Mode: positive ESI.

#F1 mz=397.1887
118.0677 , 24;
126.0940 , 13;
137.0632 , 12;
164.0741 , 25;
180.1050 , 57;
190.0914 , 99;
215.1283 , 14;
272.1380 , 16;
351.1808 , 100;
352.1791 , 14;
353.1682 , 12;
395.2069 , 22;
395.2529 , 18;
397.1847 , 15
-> Ion formula probably C21H30KN2O3+. This ion alone may not settle the call. Much of the strong signal is not assigned to this ion. Elutes at 4.8 min.

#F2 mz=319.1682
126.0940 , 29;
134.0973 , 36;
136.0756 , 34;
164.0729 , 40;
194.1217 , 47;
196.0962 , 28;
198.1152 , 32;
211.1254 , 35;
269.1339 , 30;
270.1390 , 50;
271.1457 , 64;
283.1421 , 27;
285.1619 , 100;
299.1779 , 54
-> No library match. No confident formula. Fragments with one fitting formula: 134.0973 C9H12N+. Elutes at 4.9 min.

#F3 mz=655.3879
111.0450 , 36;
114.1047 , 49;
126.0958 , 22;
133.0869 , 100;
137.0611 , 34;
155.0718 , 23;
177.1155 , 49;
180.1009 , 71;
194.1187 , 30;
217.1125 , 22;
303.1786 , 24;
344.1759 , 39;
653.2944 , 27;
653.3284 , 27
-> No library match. No confident formula. Fragments with one fitting formula: 111.0450 C6H7O2+. Elutes at 4.9 min.

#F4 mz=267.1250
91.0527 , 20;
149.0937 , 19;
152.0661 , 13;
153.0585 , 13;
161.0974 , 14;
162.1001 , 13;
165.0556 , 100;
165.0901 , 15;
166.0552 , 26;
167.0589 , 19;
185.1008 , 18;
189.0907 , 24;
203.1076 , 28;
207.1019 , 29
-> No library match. No confident formula. Precursor loses CH2O2 + H2O to 203.1076. Elutes at 5.0 min.

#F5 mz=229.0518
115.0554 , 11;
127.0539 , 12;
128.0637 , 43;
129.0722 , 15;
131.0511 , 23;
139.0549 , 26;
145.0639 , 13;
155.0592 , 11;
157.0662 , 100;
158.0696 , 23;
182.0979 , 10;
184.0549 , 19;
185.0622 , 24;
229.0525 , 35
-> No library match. No confident formula. Precursor loses CO2 to 185.0622. Fragments with one fitting formula: 127.0539 C10H7+. Elutes at 5.1 min.

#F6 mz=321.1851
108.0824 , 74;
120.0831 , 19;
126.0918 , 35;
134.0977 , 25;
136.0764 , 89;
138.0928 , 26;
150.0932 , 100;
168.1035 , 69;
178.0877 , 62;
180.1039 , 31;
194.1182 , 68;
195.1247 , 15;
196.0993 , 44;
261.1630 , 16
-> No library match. No confident formula. Precursor loses C2H4O2 to 261.1630. Fragments with one fitting formula: 126.0918 C7H12NO+. Elutes at 5.1 min.

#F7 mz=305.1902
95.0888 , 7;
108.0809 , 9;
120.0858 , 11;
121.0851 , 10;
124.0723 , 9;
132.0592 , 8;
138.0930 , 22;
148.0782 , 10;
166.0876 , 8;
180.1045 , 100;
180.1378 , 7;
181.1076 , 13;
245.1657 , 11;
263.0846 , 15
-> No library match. No confident formula. Fragments with one fitting formula: 121.0851 C5H13O3+. Elutes at 5.2 min.

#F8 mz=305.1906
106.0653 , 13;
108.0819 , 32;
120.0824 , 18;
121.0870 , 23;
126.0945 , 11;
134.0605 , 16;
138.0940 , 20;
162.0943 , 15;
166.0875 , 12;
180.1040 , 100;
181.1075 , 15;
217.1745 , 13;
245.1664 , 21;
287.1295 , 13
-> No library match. No confident formula. Elutes at 5.3 min.

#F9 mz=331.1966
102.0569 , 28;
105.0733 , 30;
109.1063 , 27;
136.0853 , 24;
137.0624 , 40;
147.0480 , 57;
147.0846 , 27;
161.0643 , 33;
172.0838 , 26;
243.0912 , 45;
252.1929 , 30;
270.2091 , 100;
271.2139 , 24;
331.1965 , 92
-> Ion formula probably C14H27N4O5+. The call may need more than this one scan. Much of the strong signal is not assigned to this ion. Elutes at 5.5 min.

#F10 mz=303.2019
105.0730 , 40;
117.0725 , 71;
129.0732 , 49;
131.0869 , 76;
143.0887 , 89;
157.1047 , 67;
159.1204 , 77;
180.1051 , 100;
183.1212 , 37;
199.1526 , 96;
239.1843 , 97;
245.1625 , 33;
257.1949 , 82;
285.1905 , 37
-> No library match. No confident formula. Precursor loses H2O to 285.1905, CH2O2 to 257.1949, CH2O2 + H2O to 239.1843. Elutes at 5.5 min.

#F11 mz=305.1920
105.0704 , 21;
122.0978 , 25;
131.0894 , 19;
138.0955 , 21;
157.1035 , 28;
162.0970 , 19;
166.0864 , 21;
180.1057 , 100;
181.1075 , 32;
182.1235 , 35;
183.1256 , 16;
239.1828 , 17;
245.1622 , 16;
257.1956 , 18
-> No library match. No confident formula. Fragments with one fitting formula: 105.0704 C8H9+. Elutes at 5.5 min.

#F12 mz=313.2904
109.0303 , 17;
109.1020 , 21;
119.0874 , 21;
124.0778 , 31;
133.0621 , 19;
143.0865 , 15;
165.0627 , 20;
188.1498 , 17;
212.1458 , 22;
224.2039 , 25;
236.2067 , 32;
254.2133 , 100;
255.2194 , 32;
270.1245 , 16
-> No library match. No confident formula. Fragments with one fitting formula: 109.1020 C8H13+. Elutes at 5.6 min.

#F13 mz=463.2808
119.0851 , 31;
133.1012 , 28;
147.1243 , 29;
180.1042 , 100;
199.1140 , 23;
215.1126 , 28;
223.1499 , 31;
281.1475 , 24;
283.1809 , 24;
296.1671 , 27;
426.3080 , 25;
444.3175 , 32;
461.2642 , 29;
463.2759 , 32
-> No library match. No confident formula. Fragments with one fitting formula: 147.1243 C5H15N4O+, 133.1012 C10H13+, 119.0851 C9H11+. Elutes at 5.8 min.

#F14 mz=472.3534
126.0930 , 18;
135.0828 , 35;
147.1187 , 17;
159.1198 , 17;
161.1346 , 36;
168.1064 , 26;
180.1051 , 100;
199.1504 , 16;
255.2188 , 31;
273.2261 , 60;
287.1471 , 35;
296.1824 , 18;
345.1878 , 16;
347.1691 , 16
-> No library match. No confident formula. Elutes at 5.9 min.

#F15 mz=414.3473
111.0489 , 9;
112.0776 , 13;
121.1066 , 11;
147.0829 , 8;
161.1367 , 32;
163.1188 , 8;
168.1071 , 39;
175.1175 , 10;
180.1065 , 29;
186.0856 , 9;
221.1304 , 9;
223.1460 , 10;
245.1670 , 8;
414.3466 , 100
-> Ion formula probably C26H44N3O+. This ion alone may not settle the call. Much of the strong signal is not assigned to this ion. Elutes at 5.9 min.

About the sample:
Listed for the study as a whole: Homo sapiens, Rattus norvegicus
Acquired on: maXis
Preparation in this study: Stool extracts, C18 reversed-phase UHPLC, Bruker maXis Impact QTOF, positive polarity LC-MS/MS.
Material: stool
Method: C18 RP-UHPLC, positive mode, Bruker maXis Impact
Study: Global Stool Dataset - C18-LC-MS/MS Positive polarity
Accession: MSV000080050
